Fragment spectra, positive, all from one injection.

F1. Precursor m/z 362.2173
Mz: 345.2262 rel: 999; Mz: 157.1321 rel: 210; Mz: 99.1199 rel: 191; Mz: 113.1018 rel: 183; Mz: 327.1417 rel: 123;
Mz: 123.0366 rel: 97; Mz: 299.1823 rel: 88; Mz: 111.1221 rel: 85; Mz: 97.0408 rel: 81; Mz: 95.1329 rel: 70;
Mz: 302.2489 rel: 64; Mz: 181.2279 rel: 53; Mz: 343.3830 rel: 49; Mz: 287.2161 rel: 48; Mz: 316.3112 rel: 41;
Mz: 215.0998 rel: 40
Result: Best ion formula, uncertain: C17H32NO7+. This scan alone may not settle the call. Much of the strong signal is not assigned to this ion. Eluted at 1.1 min.

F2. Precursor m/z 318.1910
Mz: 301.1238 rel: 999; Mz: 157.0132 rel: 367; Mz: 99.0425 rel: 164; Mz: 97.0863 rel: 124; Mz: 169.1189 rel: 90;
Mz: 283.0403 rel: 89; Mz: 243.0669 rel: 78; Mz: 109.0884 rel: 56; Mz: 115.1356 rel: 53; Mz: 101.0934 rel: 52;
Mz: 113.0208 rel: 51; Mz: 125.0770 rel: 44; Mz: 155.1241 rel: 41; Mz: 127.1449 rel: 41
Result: Composition C15H28NO6+; not identified further. This scan alone may not settle the call. Much of the strong signal is not assigned to this ion. Eluted at 1.1 min.

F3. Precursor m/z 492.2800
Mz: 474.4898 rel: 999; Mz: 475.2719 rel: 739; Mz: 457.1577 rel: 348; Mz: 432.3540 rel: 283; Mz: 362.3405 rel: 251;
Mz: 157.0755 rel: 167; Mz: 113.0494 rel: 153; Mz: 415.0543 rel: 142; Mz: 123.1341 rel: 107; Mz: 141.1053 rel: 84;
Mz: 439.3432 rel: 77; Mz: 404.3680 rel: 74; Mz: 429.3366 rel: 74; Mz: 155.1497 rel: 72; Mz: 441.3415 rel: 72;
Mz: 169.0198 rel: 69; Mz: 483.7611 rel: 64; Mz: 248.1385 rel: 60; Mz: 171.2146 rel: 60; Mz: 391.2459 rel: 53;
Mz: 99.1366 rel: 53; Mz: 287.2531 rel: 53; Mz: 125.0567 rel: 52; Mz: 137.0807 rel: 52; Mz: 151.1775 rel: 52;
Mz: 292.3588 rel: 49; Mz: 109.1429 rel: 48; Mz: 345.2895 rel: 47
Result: Composition C23H42NO10+; not identified further. This scan alone may not settle the call. Much of the strong signal is not assigned to this ion. Eluted at 1.2 min.

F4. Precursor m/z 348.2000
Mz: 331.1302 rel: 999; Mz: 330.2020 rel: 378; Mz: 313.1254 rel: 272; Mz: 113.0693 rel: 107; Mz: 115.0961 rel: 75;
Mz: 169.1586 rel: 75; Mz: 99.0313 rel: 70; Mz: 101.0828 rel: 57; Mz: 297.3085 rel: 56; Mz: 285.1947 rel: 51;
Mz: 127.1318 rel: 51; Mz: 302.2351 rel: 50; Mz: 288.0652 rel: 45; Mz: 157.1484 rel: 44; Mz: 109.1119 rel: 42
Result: Best ion formula, uncertain: C16H30NO7+. This scan alone may not settle the call. Much of the strong signal is not assigned to this ion. Eluted at 1.3 min.

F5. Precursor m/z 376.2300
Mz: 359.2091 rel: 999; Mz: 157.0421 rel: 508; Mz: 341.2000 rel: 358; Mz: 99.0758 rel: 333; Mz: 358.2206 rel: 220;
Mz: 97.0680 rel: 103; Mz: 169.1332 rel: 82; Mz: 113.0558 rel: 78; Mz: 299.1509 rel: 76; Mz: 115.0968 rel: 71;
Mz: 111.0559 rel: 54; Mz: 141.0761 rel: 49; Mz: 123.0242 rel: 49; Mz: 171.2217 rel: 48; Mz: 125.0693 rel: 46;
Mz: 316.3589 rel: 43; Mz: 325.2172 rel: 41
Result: Losses from the precursor: H2O to 358.2206. By mass alone: 111.0559 C5H7N2O+. Formula: undetermined. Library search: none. Eluted at 1.5 min.

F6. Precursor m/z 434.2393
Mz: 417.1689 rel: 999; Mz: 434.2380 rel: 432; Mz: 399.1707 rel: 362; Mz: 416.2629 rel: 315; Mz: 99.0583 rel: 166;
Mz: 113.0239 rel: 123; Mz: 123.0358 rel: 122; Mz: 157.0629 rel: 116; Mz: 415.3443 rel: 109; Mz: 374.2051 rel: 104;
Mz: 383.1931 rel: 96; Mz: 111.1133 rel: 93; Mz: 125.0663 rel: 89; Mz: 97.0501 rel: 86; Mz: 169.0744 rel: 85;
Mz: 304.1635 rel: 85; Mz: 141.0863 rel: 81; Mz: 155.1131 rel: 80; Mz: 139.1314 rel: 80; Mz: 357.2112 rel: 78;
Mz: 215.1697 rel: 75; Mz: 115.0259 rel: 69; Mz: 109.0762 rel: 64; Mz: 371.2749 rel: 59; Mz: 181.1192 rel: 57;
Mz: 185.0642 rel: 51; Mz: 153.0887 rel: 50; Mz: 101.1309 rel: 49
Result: Best ion formula, uncertain: C20H36NO9+. This scan alone may not settle the call. Much of the strong signal is not assigned to this ion. Eluted at 1.5 min.

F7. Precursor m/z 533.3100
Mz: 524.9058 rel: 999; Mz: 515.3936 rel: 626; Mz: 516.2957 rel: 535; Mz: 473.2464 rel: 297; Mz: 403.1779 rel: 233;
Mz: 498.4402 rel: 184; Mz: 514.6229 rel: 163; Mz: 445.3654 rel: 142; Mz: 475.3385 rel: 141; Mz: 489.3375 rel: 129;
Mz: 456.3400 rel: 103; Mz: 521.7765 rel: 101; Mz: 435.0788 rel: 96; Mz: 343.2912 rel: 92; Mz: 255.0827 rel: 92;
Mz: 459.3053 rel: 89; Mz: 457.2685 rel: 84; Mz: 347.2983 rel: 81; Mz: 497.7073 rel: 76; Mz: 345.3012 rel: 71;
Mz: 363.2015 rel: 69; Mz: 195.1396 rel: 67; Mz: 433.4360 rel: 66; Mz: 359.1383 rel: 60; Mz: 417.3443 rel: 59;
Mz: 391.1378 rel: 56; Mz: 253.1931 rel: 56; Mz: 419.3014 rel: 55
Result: Best ion formula, uncertain: C30H45O8+. This scan alone may not settle the call. Much of the strong signal is not assigned to this ion. Eluted at 1.6 min.

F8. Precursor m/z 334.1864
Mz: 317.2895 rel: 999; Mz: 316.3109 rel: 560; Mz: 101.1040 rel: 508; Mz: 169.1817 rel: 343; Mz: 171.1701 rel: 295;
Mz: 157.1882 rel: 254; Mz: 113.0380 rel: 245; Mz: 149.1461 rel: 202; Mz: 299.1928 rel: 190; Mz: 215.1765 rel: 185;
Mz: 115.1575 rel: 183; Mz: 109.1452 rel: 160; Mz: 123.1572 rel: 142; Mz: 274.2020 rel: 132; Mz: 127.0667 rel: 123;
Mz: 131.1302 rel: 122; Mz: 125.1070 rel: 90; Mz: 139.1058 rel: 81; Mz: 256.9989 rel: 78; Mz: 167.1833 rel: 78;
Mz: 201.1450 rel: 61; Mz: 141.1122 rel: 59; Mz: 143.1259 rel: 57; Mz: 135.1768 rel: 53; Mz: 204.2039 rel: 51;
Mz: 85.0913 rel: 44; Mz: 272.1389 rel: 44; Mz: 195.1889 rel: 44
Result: By mass alone: 131.1302 C5H15N4+, 125.1070 C7H13N2+, 113.0380 C9H5+. Formula: undetermined. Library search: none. Eluted at 1.6 min.

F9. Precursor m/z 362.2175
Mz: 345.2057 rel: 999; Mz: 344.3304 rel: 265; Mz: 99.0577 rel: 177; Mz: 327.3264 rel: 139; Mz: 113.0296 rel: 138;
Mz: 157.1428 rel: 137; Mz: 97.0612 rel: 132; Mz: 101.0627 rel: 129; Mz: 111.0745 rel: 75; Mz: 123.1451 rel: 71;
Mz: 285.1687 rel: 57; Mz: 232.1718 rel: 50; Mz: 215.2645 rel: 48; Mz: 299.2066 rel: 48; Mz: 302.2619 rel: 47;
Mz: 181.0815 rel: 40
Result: Composition C17H32NO7+; not identified further. This scan alone may not settle the call. Much of the strong signal is not assigned to this ion. Eluted at 1.6 min.

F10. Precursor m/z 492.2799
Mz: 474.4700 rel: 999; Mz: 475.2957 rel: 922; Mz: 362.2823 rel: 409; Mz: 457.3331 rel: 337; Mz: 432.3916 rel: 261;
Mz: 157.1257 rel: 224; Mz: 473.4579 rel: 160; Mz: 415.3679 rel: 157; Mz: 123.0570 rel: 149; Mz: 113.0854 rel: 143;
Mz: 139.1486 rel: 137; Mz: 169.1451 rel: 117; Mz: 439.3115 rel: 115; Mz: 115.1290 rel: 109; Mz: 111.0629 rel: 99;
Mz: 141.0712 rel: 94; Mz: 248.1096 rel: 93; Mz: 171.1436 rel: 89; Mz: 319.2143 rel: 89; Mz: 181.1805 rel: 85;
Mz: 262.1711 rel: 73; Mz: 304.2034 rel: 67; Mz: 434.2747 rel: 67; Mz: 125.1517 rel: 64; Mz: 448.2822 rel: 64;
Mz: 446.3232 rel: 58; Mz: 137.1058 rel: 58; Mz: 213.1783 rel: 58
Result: Best ion formula, uncertain: C23H42NO10+. This scan alone may not settle the call. Much of the strong signal is not assigned to this ion. Eluted at 1.7 min.

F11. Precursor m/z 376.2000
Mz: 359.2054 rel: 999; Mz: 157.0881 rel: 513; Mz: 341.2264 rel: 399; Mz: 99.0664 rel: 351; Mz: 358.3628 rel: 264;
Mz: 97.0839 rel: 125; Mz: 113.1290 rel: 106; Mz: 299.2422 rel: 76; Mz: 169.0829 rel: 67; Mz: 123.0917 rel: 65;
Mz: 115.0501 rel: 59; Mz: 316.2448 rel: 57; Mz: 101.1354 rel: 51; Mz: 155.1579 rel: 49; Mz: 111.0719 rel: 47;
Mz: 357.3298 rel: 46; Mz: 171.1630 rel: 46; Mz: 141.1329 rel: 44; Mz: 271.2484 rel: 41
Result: By mass alone: 123.0917 C7H11N2+, 115.0501 C4H7N2O2+, 99.0664 C3H7N4+. Formula: undetermined. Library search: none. Eluted at 1.7 min.

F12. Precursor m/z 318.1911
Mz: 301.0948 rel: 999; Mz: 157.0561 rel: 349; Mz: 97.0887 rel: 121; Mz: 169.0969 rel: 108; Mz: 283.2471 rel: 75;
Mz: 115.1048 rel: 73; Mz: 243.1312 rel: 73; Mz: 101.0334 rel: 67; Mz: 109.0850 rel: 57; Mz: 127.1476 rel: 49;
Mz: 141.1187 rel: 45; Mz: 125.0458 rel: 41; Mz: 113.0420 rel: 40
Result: Composition C15H28NO6+; not identified further. This scan alone may not settle the call. Much of the strong signal is not assigned to this ion. Eluted at 1.9 min.

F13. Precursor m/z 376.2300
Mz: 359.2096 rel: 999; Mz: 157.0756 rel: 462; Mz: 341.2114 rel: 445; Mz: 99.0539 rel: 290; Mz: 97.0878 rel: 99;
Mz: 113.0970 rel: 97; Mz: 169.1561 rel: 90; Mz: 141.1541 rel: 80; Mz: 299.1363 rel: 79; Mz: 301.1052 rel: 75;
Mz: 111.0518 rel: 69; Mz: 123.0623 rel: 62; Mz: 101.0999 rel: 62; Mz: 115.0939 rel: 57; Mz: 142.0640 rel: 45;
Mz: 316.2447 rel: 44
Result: By mass alone: 157.0756 C10H9N2+, 113.0970 C7H13O+. Formula: undetermined. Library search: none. Eluted at 1.9 min.

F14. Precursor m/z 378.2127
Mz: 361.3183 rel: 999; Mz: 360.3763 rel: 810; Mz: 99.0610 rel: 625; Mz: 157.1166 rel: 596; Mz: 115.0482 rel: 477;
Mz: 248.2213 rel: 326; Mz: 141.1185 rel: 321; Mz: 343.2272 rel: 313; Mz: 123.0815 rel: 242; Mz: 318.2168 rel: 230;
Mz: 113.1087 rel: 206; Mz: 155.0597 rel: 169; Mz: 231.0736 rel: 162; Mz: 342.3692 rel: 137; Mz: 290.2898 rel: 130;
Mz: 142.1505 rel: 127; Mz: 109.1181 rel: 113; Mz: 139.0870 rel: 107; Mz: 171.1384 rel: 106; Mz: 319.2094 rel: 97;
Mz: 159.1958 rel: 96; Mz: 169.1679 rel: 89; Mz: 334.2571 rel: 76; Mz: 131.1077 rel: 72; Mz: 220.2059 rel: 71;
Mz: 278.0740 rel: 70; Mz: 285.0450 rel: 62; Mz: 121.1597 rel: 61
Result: By mass alone: 171.1384 C10H19O2+, 139.0870 C7H11N2O+, 131.1077 C7H15O2+, 123.0815 C8H11O+. Formula: undetermined. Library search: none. Eluted at 2.1 min.

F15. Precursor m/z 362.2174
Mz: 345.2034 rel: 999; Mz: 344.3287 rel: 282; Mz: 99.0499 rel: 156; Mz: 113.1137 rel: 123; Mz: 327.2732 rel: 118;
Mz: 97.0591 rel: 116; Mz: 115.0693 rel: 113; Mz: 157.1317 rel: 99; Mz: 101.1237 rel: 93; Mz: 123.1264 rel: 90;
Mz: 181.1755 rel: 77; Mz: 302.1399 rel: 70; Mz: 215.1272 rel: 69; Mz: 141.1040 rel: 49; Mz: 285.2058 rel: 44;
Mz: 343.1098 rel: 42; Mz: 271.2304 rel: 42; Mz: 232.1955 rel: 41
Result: Composition C17H32NO7+; not identified further. This scan alone may not settle the call. Much of the strong signal is not assigned to this ion. Eluted at 2.1 min.

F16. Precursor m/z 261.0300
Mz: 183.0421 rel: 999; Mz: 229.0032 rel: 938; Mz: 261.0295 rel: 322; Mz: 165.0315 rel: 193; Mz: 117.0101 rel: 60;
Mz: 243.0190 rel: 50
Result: Reads as metal adduct ion. Estimated probability 0.72. Eluted at 2.4 min.

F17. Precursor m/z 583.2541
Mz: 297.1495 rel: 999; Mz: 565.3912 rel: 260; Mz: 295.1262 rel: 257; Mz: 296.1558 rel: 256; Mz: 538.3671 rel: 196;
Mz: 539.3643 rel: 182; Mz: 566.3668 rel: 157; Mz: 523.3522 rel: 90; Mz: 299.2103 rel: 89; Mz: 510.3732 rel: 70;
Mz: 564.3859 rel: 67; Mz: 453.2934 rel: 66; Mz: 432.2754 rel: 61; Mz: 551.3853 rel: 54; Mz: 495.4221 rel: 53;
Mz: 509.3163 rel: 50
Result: Best ion formula, uncertain: C33H35N4O6+. This scan alone may not settle the call. Estimated probability 0.88. Eluted at 2.4 min.
Peak assignments: 296.1558 C23H20+•; 297.1495 C19H21O3+

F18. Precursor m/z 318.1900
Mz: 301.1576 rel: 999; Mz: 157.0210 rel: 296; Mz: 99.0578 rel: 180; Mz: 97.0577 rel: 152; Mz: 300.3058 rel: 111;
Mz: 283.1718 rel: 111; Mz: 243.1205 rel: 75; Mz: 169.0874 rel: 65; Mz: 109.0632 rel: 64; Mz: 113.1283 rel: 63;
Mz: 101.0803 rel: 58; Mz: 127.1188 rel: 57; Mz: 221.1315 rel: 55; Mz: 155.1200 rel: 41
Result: Composition C15H28NO6+; not identified further. This scan alone may not settle the call. Much of the strong signal is not assigned to this ion. Eluted at 2.4 min.

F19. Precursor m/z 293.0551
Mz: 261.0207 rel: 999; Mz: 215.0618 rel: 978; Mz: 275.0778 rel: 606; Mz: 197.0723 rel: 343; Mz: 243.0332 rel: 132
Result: Reads as inorganic or metal-containing ion. This scan alone may not settle the call. Estimated probability 0.78. Eluted at 2.5 min.

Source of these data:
Acquired on: LTQ Velos ETD
Study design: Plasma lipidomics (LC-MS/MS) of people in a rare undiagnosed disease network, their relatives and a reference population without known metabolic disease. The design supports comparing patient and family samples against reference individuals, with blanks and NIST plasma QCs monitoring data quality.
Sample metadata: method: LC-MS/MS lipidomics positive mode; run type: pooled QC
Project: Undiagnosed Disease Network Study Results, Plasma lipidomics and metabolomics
